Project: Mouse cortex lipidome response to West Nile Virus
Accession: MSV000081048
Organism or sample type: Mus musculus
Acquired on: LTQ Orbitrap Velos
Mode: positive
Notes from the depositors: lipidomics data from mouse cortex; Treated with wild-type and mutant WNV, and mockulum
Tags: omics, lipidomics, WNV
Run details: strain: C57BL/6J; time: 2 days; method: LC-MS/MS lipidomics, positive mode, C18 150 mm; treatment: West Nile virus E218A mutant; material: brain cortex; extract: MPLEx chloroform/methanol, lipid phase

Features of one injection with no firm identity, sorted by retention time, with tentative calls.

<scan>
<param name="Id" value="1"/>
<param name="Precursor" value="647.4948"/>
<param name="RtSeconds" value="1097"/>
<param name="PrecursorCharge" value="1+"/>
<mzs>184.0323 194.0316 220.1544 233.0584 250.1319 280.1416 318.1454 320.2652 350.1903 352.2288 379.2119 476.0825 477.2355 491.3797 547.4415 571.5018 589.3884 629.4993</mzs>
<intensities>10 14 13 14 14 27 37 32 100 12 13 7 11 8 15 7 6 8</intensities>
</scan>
Ion formula probably C36H68N2NaO6+. This scan alone may not settle the call.

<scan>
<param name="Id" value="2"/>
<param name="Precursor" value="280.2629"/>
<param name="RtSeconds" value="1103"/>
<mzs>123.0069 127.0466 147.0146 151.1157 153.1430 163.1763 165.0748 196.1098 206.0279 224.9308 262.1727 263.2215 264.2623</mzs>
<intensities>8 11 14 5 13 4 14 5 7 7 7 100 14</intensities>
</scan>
Composition C18H34NO+; not identified further. This scan alone may not settle the call. Some main peaks are unassigned, so the spectrum may be mixed.

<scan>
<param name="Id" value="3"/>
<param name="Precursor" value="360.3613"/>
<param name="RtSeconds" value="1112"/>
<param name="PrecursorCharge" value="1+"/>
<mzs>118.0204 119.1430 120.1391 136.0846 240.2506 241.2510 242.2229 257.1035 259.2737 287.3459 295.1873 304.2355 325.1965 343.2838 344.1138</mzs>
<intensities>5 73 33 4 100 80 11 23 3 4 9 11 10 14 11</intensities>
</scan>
Composition C25H46N+; not identified further. This scan alone may not settle the call. Some main peaks are unassigned, so the spectrum may be mixed.

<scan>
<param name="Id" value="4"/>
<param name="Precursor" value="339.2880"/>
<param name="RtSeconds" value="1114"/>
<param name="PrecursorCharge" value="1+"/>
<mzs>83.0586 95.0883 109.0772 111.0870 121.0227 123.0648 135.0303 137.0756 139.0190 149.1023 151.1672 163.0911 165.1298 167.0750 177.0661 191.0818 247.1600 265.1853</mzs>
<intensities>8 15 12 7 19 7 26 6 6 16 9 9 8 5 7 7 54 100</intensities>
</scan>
Composition C21H39O3+; not identified further. This scan alone may not settle the call. Some main peaks are unassigned, so the spectrum may be mixed.

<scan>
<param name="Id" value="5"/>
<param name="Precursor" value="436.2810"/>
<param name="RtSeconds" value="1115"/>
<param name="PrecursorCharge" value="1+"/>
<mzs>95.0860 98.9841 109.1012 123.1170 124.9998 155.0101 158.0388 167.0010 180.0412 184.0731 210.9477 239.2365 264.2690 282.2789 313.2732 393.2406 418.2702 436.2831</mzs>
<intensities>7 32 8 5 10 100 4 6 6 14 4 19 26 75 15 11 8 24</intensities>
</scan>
A weak lead: LPE O-16:2, C21H42NO6P, [M+H]+.
Peaks: 95.0860 C7H11+; 98.9841 H4O4P+; 109.1012 C8H13+; 123.1170 C9H15+; 124.9998 C2H6O4P+; 155.0101 C3H8O5P+; 180.0412 C5H11NO4P+; 184.0731 C5H15NO4P+; 239.2365 C16H31O+; 264.2690 C18H34N+; 282.2789 C18H36NO+; 313.2732 C19H37O3+; 393.2406 C19H38O6P+; 418.2702 C21H41NO5P+; 436.2831 precursor

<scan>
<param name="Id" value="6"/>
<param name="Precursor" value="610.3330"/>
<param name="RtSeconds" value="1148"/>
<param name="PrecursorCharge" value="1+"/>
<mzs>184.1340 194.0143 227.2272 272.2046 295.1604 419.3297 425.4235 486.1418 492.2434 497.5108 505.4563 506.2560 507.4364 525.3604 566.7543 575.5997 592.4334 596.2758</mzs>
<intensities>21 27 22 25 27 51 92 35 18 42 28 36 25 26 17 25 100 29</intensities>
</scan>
Reads as siloxane background ion. This scan alone may not settle the call.

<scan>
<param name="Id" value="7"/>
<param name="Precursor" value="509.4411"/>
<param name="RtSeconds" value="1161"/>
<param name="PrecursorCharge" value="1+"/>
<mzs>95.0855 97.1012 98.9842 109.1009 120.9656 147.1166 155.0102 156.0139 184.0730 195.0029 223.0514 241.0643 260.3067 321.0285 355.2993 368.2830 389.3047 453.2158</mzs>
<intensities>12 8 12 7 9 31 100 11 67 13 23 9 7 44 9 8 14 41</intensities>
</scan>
By mass alone: 147.1166 C11H15+, 109.1009 C8H13+, 97.1012 C7H13+, 95.0855 C7H11+. Formula: undetermined. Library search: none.

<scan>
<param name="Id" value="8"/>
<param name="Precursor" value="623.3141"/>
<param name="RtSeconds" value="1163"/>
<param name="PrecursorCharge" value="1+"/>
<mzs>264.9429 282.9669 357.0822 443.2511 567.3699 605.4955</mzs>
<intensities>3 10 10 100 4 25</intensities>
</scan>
A weak lead: LPI 18:0, C27H53O12P, [M+Na]+. This scan alone may not settle the call.
Peaks: 443.2511 C21H41NaO6P+

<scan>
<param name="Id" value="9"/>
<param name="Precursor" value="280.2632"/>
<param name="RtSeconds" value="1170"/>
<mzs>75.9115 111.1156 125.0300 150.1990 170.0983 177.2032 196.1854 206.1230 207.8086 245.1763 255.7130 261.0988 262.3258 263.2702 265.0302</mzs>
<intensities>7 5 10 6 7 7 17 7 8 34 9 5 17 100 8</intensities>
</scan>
Composition C18H34NO+; not identified further. This scan alone may not settle the call. Some main peaks are unassigned, so the spectrum may be mixed.

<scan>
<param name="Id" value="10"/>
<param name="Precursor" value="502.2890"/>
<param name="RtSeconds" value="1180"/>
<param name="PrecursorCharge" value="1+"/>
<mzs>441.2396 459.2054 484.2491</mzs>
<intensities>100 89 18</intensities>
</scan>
A weak lead: LPE 18:1, C23H46NO7P, [M+Na]+. Some main peaks are unassigned, so the spectrum may be mixed.

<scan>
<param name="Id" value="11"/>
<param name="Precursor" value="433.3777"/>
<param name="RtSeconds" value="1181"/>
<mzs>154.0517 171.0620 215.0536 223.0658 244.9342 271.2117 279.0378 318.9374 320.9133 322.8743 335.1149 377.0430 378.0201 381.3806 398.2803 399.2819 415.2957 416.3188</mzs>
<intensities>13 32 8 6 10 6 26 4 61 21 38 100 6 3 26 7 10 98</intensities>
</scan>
Composition C27H49N2O2+; not identified further. This scan alone may not settle the call. Some main peaks are unassigned, so the spectrum may be mixed.

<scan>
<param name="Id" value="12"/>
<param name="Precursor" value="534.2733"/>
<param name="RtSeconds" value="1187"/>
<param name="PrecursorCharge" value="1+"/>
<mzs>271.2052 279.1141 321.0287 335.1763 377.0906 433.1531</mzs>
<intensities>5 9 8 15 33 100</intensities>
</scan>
Ion formula probably C34H36N3O3+. This scan alone may not settle the call.
Peaks: 271.2052 C19H27O+; 279.1141 C17H15N2O2+; 335.1763 C21H23N2O2+; 377.0906 C24H13N2O3+; 433.1531 C28H21N2O3+

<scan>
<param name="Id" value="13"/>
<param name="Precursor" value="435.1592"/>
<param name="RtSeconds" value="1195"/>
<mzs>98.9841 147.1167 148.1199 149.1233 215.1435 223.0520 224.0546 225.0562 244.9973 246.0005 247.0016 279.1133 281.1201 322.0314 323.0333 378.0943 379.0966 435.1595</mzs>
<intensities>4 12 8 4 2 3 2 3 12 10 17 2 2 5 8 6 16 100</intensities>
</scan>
Losses from the precursor: C4H8 to 379.0966. By mass alone: 147.1167 C11H15+. Formula: undetermined. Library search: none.

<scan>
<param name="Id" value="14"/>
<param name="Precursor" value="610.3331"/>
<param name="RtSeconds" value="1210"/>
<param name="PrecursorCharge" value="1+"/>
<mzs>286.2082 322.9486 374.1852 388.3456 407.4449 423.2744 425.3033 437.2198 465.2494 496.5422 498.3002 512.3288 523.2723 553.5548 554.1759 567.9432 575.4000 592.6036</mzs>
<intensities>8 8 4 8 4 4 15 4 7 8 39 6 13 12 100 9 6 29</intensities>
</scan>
Reads as siloxane background ion. This scan alone may not settle the call.

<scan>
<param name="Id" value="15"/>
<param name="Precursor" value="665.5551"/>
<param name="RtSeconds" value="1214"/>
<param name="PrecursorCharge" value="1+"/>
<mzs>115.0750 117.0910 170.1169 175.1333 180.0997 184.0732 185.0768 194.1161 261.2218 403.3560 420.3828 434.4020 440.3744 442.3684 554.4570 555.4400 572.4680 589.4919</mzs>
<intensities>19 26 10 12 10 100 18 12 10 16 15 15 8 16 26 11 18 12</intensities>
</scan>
By mass alone: 117.0910 C6H13O2+. Formula: undetermined. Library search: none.

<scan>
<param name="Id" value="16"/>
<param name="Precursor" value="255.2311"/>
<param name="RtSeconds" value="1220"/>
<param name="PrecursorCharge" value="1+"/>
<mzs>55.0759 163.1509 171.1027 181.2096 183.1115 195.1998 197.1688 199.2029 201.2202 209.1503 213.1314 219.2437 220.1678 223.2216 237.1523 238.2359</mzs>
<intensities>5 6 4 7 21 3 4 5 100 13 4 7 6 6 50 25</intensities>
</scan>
Ion formula probably C16H31O2+. Some main peaks are unassigned, so the spectrum may be mixed.

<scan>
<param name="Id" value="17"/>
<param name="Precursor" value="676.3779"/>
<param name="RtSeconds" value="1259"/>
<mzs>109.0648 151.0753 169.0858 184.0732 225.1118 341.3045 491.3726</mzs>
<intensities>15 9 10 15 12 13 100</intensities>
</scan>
A weak lead: PS 27:3;O, C33H58NO11P, [M+H]+.
Peaks: 109.0648 C7H9O+; 151.0753 C9H11O2+; 169.0858 C9H13O3+; 184.0732 C5H15NO4P+; 225.1118 C12H17O4+; 341.3045 C21H41O3+; 491.3726 C30H51O5+

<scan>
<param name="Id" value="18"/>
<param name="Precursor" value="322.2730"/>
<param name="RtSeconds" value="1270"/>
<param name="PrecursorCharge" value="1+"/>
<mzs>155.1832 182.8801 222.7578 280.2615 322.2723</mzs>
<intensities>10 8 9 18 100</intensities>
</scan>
Ion formula probably C20H36NO2+.

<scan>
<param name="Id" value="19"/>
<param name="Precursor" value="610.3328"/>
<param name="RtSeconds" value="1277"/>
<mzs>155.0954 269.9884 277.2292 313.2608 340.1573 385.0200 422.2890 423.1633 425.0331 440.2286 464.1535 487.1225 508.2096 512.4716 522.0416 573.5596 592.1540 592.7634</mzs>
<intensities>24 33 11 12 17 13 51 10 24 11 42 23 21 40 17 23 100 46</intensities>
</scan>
Reads as siloxane background ion. This scan alone may not settle the call.

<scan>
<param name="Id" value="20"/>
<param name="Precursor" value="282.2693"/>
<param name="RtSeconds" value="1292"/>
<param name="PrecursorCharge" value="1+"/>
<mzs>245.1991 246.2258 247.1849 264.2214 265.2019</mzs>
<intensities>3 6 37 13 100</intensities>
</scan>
Ion formula probably C18H34NO+. The selected precursor is its M+2 isotope peak.

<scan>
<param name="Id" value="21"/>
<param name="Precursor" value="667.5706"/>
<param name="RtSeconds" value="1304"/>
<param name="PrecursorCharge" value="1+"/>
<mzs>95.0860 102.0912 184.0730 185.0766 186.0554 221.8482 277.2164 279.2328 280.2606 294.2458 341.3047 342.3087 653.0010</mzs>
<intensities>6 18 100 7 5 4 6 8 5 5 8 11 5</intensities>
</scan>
By mass alone: 102.0912 C5H12NO+, 95.0860 C7H11+. Formula: undetermined. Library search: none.

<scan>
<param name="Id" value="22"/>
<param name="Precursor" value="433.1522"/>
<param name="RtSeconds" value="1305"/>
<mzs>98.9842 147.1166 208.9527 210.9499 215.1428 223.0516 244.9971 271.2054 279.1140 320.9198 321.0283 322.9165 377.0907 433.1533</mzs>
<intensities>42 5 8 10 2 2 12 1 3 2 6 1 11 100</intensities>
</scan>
Losses from the precursor: C4H8 to 377.0907. By mass alone: 147.1166 C11H15+. Formula: undetermined. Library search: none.

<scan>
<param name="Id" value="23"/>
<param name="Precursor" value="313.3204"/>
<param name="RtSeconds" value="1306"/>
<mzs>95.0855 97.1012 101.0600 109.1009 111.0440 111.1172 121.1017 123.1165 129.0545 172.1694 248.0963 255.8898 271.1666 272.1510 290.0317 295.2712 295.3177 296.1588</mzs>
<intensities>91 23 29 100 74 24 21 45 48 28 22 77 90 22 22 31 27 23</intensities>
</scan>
By mass alone: 111.1172 C8H15+, 111.0440 C6H7O2+, 109.1009 C8H13+, 101.0600 C5H9O2+, 97.1012 C7H13+, 95.0855 C7H11+. Formula: undetermined. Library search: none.

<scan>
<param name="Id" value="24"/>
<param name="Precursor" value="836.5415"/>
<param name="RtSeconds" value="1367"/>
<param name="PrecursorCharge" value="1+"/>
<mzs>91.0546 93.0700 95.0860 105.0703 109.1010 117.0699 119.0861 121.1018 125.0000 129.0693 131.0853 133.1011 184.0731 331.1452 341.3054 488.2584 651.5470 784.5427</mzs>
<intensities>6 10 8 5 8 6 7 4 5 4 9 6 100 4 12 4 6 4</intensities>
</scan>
Likely the lipid PS 40:6 (C46H78NO10P, [M+H]+).
Peaks: 91.0546 C7H7+; 93.0700 C7H9+; 95.0860 C7H11+; 105.0703 C8H9+; 109.1010 C8H13+; 117.0699 C9H9+; 119.0861 C9H11+; 125.0000 C2H6O4P+; 131.0853 C10H11+; 133.1011 C10H13+; 184.0731 C5H15NO4P+; 341.3054 C21H41O3+; 651.5470 C40H76O4P+

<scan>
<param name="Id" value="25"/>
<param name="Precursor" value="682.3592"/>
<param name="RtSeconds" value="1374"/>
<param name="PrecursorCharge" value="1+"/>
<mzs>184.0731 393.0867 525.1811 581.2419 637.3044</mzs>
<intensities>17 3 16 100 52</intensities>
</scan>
Losses from the precursor: C2H7N to 637.3044. Formula candidates: C31H56NO15+ 0.23. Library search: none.
